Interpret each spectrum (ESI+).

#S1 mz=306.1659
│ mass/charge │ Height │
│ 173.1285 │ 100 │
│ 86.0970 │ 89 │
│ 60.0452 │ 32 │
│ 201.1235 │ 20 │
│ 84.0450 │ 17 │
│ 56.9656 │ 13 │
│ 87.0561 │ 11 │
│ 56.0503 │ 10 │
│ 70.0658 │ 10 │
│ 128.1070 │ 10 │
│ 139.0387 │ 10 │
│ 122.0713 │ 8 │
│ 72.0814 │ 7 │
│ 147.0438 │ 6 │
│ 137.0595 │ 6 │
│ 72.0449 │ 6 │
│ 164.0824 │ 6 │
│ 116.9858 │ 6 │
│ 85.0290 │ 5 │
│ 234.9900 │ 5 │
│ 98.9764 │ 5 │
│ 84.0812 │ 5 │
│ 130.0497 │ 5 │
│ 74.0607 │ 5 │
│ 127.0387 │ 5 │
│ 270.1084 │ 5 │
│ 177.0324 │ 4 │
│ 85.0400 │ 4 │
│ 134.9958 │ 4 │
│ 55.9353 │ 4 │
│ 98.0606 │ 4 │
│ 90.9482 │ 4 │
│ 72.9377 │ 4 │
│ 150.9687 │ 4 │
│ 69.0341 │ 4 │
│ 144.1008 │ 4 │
C12H24N3O6+; most likely C12H23N3O6 as [M+H]+. No structure assigned. (p = 0.93). CE 27.5.
Possible structures for C12H23N3O6 [M+H]+ (probability): Ser-Leu-Ser, CC(C)CC(NC(=O)C(N)CO)C(=O)NC(CO)C(=O)O, p=0.16; Ser-Ile-Ser, CCC(C)C(NC(=O)C(N)CO)C(=O)NC(CO)C(=O)O, p=0.04; none of these, p=0.80
Peak formulas, by exact mass: 201.1235 C9H17N2O3+; 173.1285 C8H17N2O2+; 164.0824 C8H10N3O+; 147.0438 C9H7O2+; 139.0387 C7H7O3+; 137.0595 C8H9O2+; 130.0497 C5H8NO3+; 128.1070 C7H14NO+; 127.0387 C6H7O3+; 122.0713 C6H8N3+; 98.0606 C5H8NO+; 87.0561 C3H7N2O+; 86.0970 C5H12N+; 85.0400 C3H5N2O+; 85.0290 C4H5O2+; 84.0812 C5H10N+; 84.0450 C4H6NO+; 74.0607 C3H8NO+; 72.0814 C4H10N+; 72.0449 C3H6NO+; 70.0658 C4H8N+; 60.0452 C2H6NO+; 56.0503 C3H6N+

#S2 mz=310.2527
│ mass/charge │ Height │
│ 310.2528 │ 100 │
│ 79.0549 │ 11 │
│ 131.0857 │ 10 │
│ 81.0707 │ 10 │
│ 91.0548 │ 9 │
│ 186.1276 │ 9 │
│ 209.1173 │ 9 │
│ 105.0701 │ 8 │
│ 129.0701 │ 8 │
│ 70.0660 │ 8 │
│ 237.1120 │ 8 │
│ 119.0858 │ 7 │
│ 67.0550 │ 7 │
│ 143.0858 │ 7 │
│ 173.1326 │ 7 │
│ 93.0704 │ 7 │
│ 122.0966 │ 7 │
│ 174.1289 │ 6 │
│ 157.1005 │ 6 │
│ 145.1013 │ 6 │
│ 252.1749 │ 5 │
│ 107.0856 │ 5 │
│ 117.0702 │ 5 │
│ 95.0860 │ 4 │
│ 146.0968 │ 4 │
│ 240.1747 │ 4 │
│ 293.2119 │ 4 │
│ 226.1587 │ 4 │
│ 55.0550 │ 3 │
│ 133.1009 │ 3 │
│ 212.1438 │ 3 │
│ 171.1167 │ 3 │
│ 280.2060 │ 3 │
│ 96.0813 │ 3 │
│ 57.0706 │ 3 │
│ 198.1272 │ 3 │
Small ions: 173.1326 C13H17+, 171.1167 C13H15+, 146.0968 C10H12N+, 145.1013 C11H13+, 143.0858 C11H11+, 133.1009 C10H13+, 131.0857 C10H11+, 129.0701 C10H9+, 122.0966 C8H12N+, 119.0858 C9H11+, 117.0702 C9H9+, 107.0856 C8H11+, 105.0701 C8H9+, 96.0813 C6H10N+, 95.0860 C7H11+, 93.0704 C7H9+, 91.0548 C7H7+. Often a marker: 91.0548 (benzyl or tropylium); isomers are possible. CE 27.5.

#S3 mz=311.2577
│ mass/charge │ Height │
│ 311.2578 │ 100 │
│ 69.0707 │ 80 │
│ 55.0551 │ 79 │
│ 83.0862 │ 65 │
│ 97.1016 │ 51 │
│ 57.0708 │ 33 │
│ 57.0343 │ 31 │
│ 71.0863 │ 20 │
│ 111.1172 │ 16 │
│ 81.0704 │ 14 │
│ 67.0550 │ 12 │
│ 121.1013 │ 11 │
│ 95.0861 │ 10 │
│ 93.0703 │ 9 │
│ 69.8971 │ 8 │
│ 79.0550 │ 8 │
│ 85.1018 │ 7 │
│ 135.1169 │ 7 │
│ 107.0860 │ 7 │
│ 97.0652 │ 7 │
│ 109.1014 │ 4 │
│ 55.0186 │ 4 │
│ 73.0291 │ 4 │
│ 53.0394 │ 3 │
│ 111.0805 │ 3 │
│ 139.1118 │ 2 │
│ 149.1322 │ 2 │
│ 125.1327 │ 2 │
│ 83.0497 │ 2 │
A weak lead: MG 16:1, C19H36O4, [M+H-H2O]+. (p = 0.52). CE 27.5.
Peak formulas, by exact mass: 311.2578 C19H35O3+ precursor; 135.1169 C10H15+; 121.1013 C9H13+; 111.1172 C8H15+; 109.1014 C8H13+; 107.0860 C8H11+; 97.1016 C7H13+; 97.0652 C6H9O+; 95.0861 C7H11+; 93.0703 C7H9+; 85.1018 C6H13+; 83.0862 C6H11+; 81.0704 C6H9+; 79.0550 C6H7+; 73.0291 C3H5O2+; 71.0863 C5H11+; 69.0707 C5H9+; 67.0550 C5H7+; 57.0708 C4H9+; 57.0343 C3H5O+; 55.0551 C4H7+; 55.0186 C3H3O+; 53.0394 C4H5+

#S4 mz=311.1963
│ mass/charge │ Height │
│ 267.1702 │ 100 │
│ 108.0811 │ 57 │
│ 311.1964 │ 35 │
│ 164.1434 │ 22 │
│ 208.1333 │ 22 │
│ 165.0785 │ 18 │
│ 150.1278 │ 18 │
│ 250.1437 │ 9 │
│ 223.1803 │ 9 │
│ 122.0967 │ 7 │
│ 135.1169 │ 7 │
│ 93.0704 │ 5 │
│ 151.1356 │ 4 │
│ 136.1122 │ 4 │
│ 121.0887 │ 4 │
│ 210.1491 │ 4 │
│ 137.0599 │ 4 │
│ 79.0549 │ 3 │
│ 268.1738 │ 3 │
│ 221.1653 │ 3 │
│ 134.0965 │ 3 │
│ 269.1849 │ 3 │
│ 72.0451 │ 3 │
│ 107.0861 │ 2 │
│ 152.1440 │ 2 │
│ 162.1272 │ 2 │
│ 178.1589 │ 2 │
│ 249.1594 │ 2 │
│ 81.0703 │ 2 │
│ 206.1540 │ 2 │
Ion formula probably C16H27N2O4+. (p = 0.81). CE 27.5.
Peak formulas, by exact mass: 311.1964 C16H27N2O4+ precursor; 267.1702 C14H23N2O3+ loss of C2H4O; 250.1437 C14H20NO3+ loss of C2H7NO; 223.1803 C13H23N2O+ loss of C3H4O3; 208.1333 C12H18NO2+; 165.0785 C9H11NO2+•; 164.1434 C11H18N+; 150.1278 C10H16N+; 136.1122 C9H14N+; 135.1169 C10H15+; 122.0967 C8H12N+; 108.0811 C7H10N+; 93.0704 C7H9+

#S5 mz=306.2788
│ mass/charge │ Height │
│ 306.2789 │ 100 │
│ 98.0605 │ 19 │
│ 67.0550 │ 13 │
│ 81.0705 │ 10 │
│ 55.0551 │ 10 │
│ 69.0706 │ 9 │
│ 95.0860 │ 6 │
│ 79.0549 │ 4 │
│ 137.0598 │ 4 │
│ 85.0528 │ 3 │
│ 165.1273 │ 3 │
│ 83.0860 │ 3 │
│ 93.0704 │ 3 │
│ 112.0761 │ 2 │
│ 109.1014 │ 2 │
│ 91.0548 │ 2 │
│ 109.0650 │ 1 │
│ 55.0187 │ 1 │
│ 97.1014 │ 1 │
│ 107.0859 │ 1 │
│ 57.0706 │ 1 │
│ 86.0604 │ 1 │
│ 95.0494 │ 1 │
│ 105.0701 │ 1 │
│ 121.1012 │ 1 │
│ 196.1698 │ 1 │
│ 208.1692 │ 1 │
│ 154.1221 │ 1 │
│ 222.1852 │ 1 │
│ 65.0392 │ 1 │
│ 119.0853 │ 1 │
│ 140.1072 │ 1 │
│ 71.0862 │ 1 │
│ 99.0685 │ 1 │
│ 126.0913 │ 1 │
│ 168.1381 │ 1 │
C20H36NO+; most likely C20H35NO as [M+H]+. No structure assigned. (p = 0.72). CE 27.5.
Possible structures for C20H35NO [M+H]+ (probability): 2-[(8Z,11Z)-heptadeca-8,11-dienyl]-4,5-dihydro-1,3-oxazole, CCCCCC=CCC=CCCCCCCCC1=NCCO1, p=0.49; none of these, p=0.51
Peak formulas, by exact mass: 306.2789 C20H36NO+ precursor; 222.1852 C14H24NO+ loss of C6H12; 208.1692 C13H22NO+ loss of C7H14; 196.1698 C12H22NO+; 165.1273 C11H17O+; 154.1221 C9H16NO+; 121.1012 C9H13+; 112.0761 C6H10NO+; 109.1014 C8H13+; 109.0650 C7H9O+; 107.0859 C8H11+; 105.0701 C8H9+; 98.0605 C5H8NO+; 97.1014 C7H13+; 95.0860 C7H11+; 95.0494 C6H7O+; 93.0704 C7H9+; 91.0548 C7H7+; 86.0604 C4H8NO+; 83.0860 C6H11+; 81.0705 C6H9+; 79.0549 C6H7+; 69.0706 C5H9+; 67.0550 C5H7+; 57.0706 C4H9+; 55.0551 C4H7+; 55.0187 C3H3O+

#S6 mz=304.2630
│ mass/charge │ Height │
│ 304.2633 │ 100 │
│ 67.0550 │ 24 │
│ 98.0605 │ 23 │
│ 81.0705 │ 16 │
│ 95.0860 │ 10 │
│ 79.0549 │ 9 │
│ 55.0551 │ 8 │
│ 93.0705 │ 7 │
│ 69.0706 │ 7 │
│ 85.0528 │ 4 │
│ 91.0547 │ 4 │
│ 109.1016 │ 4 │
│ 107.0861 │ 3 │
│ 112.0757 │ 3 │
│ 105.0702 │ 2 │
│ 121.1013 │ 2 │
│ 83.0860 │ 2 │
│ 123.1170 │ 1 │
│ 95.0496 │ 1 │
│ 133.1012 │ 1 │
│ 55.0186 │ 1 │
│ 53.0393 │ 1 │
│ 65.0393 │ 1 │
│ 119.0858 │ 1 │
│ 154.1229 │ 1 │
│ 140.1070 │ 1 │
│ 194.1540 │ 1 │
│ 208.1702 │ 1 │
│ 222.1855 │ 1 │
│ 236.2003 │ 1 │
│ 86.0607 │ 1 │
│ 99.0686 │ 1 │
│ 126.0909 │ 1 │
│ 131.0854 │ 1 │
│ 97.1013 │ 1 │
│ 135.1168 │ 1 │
Ion formula probably C20H34NO+. (p = 0.59). CE 27.5.
Possible structures for C20H33NO [M+H]+ (probability): CCC=CCC=CCC=CCCCCCCCC1=NCCO1 (in silico), p=0.12; none of these, p=0.88
Peak formulas, by exact mass: 304.2633 C20H34NO+ precursor; 154.1229 C9H16NO+; 140.1070 C8H14NO+; 133.1012 C10H13+; 123.1170 C9H15+; 121.1013 C9H13+; 119.0858 C9H11+; 112.0757 C6H10NO+; 109.1016 C8H13+; 107.0861 C8H11+; 105.0702 C8H9+; 98.0605 C5H8NO+; 95.0860 C7H11+; 95.0496 C6H7O+; 93.0705 C7H9+; 91.0547 C7H7+; 83.0860 C6H11+; 81.0705 C6H9+; 79.0549 C6H7+; 69.0706 C5H9+; 67.0550 C5H7+; 65.0393 C5H5+; 55.0551 C4H7+; 55.0186 C3H3O+; 53.0393 C4H5+

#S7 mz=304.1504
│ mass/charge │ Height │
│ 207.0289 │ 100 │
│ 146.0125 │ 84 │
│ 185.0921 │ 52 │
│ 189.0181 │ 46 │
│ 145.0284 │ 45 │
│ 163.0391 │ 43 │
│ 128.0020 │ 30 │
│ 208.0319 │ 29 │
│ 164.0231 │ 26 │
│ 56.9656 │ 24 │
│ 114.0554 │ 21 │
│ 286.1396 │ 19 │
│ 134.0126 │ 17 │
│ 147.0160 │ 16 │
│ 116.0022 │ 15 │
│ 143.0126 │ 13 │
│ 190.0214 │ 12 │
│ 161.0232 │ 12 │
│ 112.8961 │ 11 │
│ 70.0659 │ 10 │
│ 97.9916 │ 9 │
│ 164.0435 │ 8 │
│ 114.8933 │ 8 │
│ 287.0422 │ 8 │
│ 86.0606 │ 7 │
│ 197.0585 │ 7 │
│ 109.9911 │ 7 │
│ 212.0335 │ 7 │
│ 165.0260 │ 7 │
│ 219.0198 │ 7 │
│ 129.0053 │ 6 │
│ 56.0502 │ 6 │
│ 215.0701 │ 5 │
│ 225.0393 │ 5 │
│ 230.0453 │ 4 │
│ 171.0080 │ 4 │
Losses from the precursor: H2O to 286.1396. Small ions: 114.0554 C5H8NO2+, 86.0606 C4H8NO+. CE 27.5.

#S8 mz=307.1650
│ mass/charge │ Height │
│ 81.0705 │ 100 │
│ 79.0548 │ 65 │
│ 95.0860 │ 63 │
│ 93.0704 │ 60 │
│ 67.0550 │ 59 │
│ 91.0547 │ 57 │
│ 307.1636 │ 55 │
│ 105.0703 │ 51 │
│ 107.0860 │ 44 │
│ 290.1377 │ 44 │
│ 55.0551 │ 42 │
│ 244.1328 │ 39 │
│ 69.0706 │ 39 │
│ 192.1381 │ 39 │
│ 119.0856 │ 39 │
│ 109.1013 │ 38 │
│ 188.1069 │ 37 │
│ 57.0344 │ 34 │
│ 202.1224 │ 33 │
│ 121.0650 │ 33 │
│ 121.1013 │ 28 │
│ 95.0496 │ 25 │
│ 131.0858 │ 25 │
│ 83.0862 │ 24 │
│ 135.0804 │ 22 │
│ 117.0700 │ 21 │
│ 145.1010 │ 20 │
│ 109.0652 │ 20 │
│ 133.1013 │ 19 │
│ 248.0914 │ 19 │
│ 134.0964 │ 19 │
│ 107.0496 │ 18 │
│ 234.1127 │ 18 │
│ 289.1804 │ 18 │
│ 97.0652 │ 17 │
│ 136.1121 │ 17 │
Ion formula probably C16H23N2O4+. The call may need more than this one scan. (p = 0.58). CE 27.5.
Peak formulas, by exact mass: 307.1636 C16H23N2O4+ precursor; 248.0914 C13H14NO4+ loss of C3H9N; 244.1328 C15H18NO2+ loss of CH5NO2; 234.1127 C13H16NO3+ loss of C3H7NO; 202.1224 C13H16NO+; 192.1381 C12H18NO+; 188.1069 C12H14NO+; 145.1010 C11H13+; 136.1121 C9H14N+; 135.0804 C9H11O+; 134.0964 C9H12N+; 133.1013 C10H13+; 131.0858 C10H11+; 121.1013 C9H13+; 121.0650 C8H9O+; 119.0856 C9H11+; 117.0700 C9H9+; 109.1013 C8H13+; 109.0652 C7H9O+; 107.0860 C8H11+; 107.0496 C7H7O+; 105.0703 C8H9+; 97.0652 C6H9O+; 95.0860 C7H11+; 95.0496 C6H7O+; 93.0704 C7H9+; 91.0547 C7H7+; 83.0862 C6H11+; 81.0705 C6H9+; 79.0548 C6H7+; 69.0706 C5H9+; 67.0550 C5H7+; 57.0344 C3H5O+; 55.0551 C4H7+

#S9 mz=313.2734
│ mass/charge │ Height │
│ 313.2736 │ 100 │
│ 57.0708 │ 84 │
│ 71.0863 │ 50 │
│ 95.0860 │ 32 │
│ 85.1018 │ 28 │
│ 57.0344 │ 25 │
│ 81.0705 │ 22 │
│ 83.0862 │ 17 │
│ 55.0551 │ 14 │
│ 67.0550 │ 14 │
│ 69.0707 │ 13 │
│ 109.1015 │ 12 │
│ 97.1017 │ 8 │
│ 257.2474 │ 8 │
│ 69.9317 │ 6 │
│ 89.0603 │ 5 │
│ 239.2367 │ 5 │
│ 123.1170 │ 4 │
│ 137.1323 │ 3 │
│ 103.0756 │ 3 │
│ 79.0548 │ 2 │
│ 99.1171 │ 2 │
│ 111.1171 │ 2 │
Likely the lipid MG 16:0 (C19H38O4, [M+H-H2O]+). (p = 0.84). CE 27.5.
Peak formulas, by exact mass: 313.2736 C19H37O3+ precursor; 257.2474 C16H33O2+ loss of C3H4O; 239.2367 C16H31O+ loss of C3H6O2; 123.1170 C9H15+; 109.1015 C8H13+; 97.1017 C7H13+; 95.0860 C7H11+; 85.1018 C6H13+; 83.0862 C6H11+; 81.0705 C6H9+; 71.0863 C5H11+; 69.0707 C5H9+; 67.0550 C5H7+; 57.0708 C4H9+; 57.0344 C3H5O+; 55.0551 C4H7+

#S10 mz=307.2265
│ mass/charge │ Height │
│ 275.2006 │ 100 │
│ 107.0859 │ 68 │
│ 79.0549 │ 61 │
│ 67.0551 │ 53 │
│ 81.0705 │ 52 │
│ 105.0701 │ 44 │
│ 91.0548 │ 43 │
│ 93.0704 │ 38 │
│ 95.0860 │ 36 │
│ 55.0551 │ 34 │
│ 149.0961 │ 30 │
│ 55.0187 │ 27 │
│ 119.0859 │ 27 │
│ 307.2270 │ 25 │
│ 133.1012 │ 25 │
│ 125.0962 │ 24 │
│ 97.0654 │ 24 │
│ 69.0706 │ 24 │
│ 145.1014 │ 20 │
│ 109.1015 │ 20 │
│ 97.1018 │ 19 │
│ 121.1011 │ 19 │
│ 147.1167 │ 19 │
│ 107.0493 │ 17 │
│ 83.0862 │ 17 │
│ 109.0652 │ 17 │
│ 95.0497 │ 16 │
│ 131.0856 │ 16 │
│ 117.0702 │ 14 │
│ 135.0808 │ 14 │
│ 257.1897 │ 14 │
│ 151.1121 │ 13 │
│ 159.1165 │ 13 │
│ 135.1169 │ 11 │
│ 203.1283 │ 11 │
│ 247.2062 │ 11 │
A weak lead: FA 18:4;O methyl ester, C19H30O3, [M+H]+. (p = 0.50). CE 27.5.
Peak formulas, by exact mass: 307.2270 C19H31O3+ precursor; 275.2006 C18H27O2+ loss of CH4O; 257.1897 C18H25O+ loss of CH6O2; 247.2062 C17H27O+ loss of C2H4O2; 159.1165 C12H15+; 151.1121 C10H15O+; 149.0961 C10H13O+; 147.1167 C11H15+; 145.1014 C11H13+; 135.1169 C10H15+; 135.0808 C9H11O+; 133.1012 C10H13+; 131.0856 C10H11+; 125.0962 C8H13O+; 121.1011 C9H13+; 119.0859 C9H11+; 117.0702 C9H9+; 109.1015 C8H13+; 109.0652 C7H9O+; 107.0859 C8H11+; 107.0493 C7H7O+; 105.0701 C8H9+; 97.1018 C7H13+; 97.0654 C6H9O+; 95.0860 C7H11+; 95.0497 C6H7O+; 93.0704 C7H9+; 91.0548 C7H7+; 83.0862 C6H11+; 81.0705 C6H9+; 79.0549 C6H7+; 69.0706 C5H9+; 67.0551 C5H7+; 55.0551 C4H7+; 55.0187 C3H3O+

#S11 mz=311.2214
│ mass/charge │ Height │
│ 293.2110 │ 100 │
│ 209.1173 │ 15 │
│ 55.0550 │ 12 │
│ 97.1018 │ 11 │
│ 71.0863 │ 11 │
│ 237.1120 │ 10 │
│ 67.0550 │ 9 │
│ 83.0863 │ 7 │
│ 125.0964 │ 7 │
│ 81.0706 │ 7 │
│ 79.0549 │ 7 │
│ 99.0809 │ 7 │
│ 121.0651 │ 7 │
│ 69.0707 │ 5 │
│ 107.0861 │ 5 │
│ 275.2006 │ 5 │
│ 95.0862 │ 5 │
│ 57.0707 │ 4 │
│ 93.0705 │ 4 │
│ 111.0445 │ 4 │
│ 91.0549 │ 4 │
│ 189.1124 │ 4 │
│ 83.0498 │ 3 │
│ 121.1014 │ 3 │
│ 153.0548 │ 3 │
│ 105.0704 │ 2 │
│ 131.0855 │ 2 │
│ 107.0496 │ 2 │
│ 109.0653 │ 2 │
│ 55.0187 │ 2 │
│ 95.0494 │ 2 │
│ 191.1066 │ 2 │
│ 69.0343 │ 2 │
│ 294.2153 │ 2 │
C18H31O4+; most likely C18H30O4 as [M+H]+. No structure assigned. (p = 0.84). CE 27.5.
Peak formulas, by exact mass: 293.2110 C18H29O3+ loss of H2O; 275.2006 C18H27O2+ loss of 2 H2O; 209.1173 C12H17O3+; 125.0964 C8H13O+; 121.0651 C8H9O+; 111.0445 C6H7O2+; 107.0861 C8H11+; 99.0809 C6H11O+; 97.1018 C7H13+; 95.0862 C7H11+; 93.0705 C7H9+; 83.0863 C6H11+; 81.0706 C6H9+; 79.0549 C6H7+; 71.0863 C5H11+; 69.0707 C5H9+; 67.0550 C5H7+; 57.0707 C4H9+; 55.0550 C4H7+

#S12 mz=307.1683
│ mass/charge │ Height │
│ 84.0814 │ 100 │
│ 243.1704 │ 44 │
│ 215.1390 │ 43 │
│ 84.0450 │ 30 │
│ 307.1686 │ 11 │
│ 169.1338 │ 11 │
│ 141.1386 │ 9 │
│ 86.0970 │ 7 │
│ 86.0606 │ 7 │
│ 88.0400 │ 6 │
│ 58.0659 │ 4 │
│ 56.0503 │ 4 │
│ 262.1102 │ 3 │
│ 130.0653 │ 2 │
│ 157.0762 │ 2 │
Small ions: 169.1338 C9H17N2O+, 141.1386 C8H17N2+, 86.0970 C5H12N+, 86.0606 C4H8NO+. CE 27.5.

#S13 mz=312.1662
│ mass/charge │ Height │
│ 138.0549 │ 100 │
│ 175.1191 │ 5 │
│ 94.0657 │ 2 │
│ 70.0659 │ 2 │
Small ions: 138.0549 C7H8NO2+. CE 27.5.

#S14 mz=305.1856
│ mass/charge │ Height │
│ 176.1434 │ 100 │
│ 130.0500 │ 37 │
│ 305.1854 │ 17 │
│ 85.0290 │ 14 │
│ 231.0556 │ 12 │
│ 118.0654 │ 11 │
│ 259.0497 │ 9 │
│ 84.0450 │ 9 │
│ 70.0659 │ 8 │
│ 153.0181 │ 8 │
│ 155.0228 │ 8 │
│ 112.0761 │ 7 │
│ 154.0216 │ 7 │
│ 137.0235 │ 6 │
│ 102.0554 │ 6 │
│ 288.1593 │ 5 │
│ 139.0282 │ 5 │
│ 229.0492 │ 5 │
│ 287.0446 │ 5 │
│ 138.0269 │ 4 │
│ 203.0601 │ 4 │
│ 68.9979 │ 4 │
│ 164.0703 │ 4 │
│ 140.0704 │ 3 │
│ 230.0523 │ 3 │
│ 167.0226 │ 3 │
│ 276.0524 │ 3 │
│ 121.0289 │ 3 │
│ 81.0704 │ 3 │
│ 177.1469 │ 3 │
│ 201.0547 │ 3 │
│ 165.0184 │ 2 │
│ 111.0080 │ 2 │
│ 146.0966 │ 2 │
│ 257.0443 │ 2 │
C17H25N2O3+; most likely C17H24N2O3 as [M+H]+. No structure assigned. (p = 0.81). CE 27.5.
Possible structures for C17H24N2O3 [M+H]+ (probability): NC(CCC(=O)Nc1ccc(C2CCCCC2)cc1)C(=O)O (in silico), p=0.13; none of these, p=0.87
Peak formulas, by exact mass: 305.1854 C17H25N2O3+ precursor; 288.1593 C17H22NO3+ loss of NH3; 176.1434 C12H18N+; 137.0235 C7H5O3+; 130.0500 C5H8NO3+; 118.0654 C8H8N+; 112.0761 C6H10NO+; 102.0554 C4H8NO2+; 85.0290 C4H5O2+; 84.0450 C4H6NO+; 70.0659 C4H8N+

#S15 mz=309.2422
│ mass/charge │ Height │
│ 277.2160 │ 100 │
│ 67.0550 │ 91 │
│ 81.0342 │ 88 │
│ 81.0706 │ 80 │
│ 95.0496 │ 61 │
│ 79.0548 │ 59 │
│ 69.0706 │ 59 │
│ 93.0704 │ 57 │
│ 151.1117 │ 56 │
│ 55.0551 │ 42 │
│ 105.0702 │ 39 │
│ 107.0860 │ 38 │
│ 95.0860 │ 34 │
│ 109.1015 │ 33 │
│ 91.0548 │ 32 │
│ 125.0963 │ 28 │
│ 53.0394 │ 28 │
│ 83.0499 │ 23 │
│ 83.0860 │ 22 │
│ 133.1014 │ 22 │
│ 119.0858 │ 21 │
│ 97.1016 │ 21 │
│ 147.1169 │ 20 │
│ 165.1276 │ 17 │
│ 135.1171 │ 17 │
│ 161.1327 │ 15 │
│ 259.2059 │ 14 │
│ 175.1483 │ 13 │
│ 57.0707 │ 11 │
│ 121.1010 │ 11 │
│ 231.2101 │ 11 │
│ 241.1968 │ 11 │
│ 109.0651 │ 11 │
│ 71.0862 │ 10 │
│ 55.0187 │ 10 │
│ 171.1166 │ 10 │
A weak lead: FA 18:3;O methyl ester, C19H32O3, [M+H]+. (p = 0.63). CE 27.5.
Peak formulas, by exact mass: 277.2160 C18H29O2+ loss of CH4O; 259.2059 C18H27O+ loss of CH6O2; 231.2101 C17H27+ loss of C2H6O3; 175.1483 C13H19+; 165.1276 C11H17O+; 161.1327 C12H17+; 151.1117 C10H15O+; 147.1169 C11H15+; 135.1171 C10H15+; 133.1014 C10H13+; 125.0963 C8H13O+; 121.1010 C9H13+; 119.0858 C9H11+; 109.1015 C8H13+; 109.0651 C7H9O+; 107.0860 C8H11+; 105.0702 C8H9+; 97.1016 C7H13+; 95.0860 C7H11+; 95.0496 C6H7O+; 93.0704 C7H9+; 91.0548 C7H7+; 83.0860 C6H11+; 83.0499 C5H7O+; 81.0706 C6H9+; 81.0342 C5H5O+; 79.0548 C6H7+; 71.0862 C5H11+; 69.0706 C5H9+; 67.0550 C5H7+; 57.0707 C4H9+; 55.0551 C4H7+; 55.0187 C3H3O+; 53.0394 C4H5+

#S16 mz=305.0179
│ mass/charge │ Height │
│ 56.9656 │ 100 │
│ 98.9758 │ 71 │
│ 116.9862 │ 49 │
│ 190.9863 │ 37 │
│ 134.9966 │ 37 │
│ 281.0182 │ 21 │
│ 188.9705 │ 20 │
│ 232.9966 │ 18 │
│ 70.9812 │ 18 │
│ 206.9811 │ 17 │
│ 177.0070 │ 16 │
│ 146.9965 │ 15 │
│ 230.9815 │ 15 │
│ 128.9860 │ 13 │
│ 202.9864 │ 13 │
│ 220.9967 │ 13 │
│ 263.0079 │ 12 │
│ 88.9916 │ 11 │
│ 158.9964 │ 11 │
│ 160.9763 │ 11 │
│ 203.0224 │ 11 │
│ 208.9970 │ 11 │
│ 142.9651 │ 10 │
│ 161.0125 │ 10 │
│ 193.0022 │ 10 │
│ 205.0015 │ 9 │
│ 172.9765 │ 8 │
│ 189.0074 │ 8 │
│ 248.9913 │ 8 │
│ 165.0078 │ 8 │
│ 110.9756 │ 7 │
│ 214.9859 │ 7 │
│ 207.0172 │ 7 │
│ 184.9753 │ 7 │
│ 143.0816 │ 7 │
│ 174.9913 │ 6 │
Likely calcium adduct ion: CaC9H13O9+. (p = 0.79). CE 27.5.

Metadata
Source given for the study: Sesbania cannabina
Mass spectrometer: Q Exactive
Title: Reference metabolome of Sesbania cannabina, several tissues, redundant spectra removed
